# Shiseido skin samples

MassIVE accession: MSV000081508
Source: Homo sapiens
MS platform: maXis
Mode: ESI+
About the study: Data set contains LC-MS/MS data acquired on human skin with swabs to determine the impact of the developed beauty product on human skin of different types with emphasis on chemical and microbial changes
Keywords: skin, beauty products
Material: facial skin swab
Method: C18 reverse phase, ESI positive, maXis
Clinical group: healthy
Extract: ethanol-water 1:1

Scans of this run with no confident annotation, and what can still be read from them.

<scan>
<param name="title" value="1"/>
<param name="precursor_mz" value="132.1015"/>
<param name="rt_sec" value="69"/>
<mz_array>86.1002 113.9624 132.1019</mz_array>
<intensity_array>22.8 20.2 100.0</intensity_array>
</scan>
Ion formula C6H14NO2+; adduct and structure open. This scan alone may not settle the call.

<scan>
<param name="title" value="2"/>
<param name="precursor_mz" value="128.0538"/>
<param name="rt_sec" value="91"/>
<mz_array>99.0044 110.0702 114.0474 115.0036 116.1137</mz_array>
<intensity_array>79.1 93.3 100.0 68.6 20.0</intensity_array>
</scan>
Tentative composition C6H10NS+. This scan alone may not settle the call. Much of the strong signal is not assigned to this ion.

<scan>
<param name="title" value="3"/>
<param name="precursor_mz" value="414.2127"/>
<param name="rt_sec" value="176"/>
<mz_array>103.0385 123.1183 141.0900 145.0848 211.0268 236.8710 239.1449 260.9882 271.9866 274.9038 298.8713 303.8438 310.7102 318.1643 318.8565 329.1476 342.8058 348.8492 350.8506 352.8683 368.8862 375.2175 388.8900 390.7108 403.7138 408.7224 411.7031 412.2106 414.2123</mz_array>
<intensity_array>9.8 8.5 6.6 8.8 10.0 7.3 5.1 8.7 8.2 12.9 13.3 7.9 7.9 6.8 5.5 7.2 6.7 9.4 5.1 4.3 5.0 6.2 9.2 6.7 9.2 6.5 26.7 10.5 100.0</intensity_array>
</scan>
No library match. Formula: undetermined. By mass alone: 123.1183 C9H15+, 103.0385 C4H7O3+.
